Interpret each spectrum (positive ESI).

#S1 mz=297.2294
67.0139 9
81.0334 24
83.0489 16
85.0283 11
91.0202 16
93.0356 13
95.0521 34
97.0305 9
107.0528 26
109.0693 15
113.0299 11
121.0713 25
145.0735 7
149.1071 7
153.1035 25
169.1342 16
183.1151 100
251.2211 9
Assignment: Small ions: 149.1071 C9H13N2+, 85.0283 C4H5O2+, 83.0489 C5H7O+, 81.0334 C5H5O+. No formula scored well. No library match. tR 5.4 min.

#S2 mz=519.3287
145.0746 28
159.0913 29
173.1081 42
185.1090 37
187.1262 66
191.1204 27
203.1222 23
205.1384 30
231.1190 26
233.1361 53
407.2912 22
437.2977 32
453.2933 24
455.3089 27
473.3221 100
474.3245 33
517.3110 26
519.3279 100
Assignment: Losses from the precursor: CH2O2 to 473.3221. Small ions: 159.0913 C10H11N2+. Possible markers: 159.0913 (tryptophan immonium). No formula scored well. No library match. tR 3.7 min.

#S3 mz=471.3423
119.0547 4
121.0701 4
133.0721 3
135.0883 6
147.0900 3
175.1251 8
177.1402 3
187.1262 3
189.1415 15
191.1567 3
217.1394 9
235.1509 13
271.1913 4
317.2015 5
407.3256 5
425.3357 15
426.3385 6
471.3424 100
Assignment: Losses from the precursor: CH2O2 to 425.3357, CH2O2 + H2O to 407.3256. No formula scored well. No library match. tR 5.1 min.

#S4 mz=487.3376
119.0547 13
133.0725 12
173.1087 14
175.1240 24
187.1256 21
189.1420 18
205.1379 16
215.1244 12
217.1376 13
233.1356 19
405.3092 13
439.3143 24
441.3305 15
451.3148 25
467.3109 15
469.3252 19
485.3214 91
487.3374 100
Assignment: Losses from the precursor: H2O to 469.3252, 2 H2O to 451.3148, CH2O2 to 441.3305. No formula scored well. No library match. tR 4.6 min.

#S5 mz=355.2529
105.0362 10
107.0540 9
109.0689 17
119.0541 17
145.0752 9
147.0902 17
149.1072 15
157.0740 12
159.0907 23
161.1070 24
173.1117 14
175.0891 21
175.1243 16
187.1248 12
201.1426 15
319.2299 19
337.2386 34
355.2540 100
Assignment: Losses from the precursor: 2 H2O to 319.2299. Small ions: 149.1072 C9H13N2+. No formula scored well. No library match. tR 4.2 min.

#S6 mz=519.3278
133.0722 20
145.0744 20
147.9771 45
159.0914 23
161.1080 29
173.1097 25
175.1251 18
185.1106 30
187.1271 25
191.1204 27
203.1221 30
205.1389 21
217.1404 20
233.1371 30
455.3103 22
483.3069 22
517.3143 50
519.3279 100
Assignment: Losses from the precursor: CH2O2 + H2O to 455.3103. Small ions: 159.0914 C10H11N2+. Possible markers: 159.0914 (tryptophan immonium). No formula scored well. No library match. tR 3.7 min.

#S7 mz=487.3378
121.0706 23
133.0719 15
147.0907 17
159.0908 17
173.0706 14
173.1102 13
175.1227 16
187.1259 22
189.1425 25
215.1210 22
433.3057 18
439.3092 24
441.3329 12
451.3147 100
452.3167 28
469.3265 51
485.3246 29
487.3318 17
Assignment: Losses from the precursor: H2O to 469.3265, 2 H2O to 451.3147, 3 H2O to 433.3057. Small ions: 173.0706 C10H9N2O+. No formula scored well. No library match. tR 4.8 min.

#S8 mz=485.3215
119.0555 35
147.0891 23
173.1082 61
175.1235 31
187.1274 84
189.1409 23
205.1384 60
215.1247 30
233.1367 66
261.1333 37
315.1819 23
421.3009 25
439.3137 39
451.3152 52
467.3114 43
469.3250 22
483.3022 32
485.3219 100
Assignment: No formula scored well. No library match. tR 4.5 min.

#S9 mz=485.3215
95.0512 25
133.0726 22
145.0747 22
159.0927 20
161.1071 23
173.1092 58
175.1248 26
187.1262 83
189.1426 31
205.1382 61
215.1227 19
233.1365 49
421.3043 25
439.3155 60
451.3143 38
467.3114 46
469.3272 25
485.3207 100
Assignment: Losses from the precursor: CH2O2 to 439.3155, CH2O2 + H2O to 421.3043. Small ions: 161.1071 C10H13N2+. No formula scored well. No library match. tR 4.5 min.

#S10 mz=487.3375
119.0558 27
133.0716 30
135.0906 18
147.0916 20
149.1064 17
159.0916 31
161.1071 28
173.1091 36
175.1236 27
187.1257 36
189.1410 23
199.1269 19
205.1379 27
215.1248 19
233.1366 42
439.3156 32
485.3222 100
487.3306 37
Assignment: Small ions: 161.1071 C10H13N2+, 159.0916 C10H11N2+, 147.0916 C9H11N2+. Possible markers: 159.0916 (tryptophan immonium). No formula scored well. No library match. tR 4.3 min.

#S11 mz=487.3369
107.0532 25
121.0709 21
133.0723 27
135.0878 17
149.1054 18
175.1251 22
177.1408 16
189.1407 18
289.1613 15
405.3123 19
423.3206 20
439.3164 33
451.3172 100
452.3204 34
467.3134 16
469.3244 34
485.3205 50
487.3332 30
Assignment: Losses from the precursor: H2O to 469.3244, CH2O2 + H2O to 423.3206. No formula scored well. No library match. tR 4.7 min.

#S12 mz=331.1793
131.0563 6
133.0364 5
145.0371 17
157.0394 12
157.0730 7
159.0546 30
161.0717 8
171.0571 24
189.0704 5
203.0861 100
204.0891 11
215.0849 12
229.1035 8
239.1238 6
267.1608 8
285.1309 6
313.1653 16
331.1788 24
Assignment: Tentative formulas, best first: C15H28N2O4P+ (score 0.41, explains 37%). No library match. tR 4.0 min.

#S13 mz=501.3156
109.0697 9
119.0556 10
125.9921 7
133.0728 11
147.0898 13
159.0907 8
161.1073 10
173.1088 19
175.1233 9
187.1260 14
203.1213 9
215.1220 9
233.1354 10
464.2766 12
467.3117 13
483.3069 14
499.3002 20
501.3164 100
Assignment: Small ions: 161.1073 C10H13N2+. No formula scored well. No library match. tR 3.9 min.

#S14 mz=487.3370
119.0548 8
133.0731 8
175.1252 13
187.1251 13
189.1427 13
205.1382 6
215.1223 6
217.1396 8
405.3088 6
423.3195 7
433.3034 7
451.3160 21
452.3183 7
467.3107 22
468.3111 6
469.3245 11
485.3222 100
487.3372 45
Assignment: Losses from the precursor: H2O to 469.3245, 2 H2O to 451.3160. No formula scored well. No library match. tR 4.6 min.

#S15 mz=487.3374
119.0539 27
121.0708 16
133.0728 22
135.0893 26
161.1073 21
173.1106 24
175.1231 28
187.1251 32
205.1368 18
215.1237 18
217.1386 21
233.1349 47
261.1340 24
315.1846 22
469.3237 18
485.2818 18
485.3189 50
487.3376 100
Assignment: Small ions: 161.1073 C10H13N2+. No formula scored well. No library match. tR 4.3 min.

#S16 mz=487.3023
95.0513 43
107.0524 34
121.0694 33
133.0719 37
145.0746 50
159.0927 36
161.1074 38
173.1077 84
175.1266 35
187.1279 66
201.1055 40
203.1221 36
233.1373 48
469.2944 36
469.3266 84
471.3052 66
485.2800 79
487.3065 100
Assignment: Small ions: 173.1077 C11H13N2+, 161.1074 C10H13N2+. No formula scored well. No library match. tR 3.9 min.

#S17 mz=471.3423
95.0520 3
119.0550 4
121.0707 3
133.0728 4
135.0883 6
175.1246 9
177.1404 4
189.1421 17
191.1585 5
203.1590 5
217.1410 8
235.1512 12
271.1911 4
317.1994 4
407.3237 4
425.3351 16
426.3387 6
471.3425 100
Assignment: Losses from the precursor: CH2O2 to 425.3351. No formula scored well. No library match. tR 5.2 min.

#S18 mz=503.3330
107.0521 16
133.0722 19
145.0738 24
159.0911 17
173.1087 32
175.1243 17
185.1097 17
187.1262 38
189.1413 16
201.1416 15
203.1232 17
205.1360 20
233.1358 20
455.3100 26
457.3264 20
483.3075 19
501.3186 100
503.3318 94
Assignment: Losses from the precursor: CH2O2 to 457.3264. No formula scored well. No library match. tR 4.0 min.

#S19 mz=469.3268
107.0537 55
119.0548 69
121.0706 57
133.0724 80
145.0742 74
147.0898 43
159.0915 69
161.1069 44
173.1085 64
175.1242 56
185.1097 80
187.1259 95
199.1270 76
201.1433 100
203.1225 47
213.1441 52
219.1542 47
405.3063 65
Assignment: Small ions: 161.1069 C10H13N2+, 159.0915 C10H11N2+. Possible markers: 159.0915 (tryptophan immonium). No formula scored well. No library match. tR 4.0 min.

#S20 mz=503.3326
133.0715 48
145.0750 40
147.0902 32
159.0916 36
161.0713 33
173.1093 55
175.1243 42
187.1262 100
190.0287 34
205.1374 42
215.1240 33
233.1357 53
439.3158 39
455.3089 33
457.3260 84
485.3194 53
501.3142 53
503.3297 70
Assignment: Losses from the precursor: CH2O2 to 457.3260, CH2O2 + H2O to 439.3158. Small ions: 159.0916 C10H11N2+. Possible markers: 159.0916 (tryptophan immonium). No formula scored well. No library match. tR 4.2 min.

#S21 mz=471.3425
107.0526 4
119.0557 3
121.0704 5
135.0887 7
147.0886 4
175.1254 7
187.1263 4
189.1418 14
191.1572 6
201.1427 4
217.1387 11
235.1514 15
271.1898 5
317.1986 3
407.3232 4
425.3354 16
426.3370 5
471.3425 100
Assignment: Losses from the precursor: CH2O2 to 425.3354. No formula scored well. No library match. tR 5.2 min.

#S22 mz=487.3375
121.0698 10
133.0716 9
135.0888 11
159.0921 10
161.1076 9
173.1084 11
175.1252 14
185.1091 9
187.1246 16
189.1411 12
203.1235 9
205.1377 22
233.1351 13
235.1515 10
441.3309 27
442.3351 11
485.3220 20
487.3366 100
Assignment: Losses from the precursor: CH2O2 to 441.3309. Small ions: 161.1076 C10H13N2+, 159.0921 C10H11N2+. Possible markers: 159.0921 (tryptophan immonium). No formula scored well. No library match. tR 4.4 min.

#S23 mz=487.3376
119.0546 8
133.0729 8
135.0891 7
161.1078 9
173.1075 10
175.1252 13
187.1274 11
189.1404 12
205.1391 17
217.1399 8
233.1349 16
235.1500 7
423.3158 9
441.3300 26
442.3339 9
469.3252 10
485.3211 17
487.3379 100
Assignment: Losses from the precursor: H2O to 469.3252. Small ions: 173.1075 C11H13N2+, 161.1078 C10H13N2+. No formula scored well. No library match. tR 4.4 min.

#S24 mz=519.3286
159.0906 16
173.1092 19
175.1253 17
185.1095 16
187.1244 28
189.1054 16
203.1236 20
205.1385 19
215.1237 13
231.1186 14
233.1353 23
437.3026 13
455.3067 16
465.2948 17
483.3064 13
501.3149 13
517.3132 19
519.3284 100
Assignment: Losses from the precursor: 2 H2O to 483.3064, 3 H2O to 465.2948. No formula scored well. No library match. tR 3.7 min.

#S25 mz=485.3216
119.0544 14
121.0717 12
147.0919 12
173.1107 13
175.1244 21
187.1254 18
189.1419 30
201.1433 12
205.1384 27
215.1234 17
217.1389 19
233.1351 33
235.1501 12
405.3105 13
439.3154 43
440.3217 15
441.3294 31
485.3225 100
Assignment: Losses from the precursor: CH2O2 to 439.3154. Small ions: 147.0919 C9H11N2+. No formula scored well. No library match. tR 4.6 min.

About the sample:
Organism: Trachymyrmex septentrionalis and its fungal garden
Acquired on: impact HD
Extract: dichloromethane:methanol 2:1
Latitude and longitude as deposited: 39.69 N, 74.55 W
Material: fungus garden
Dataset: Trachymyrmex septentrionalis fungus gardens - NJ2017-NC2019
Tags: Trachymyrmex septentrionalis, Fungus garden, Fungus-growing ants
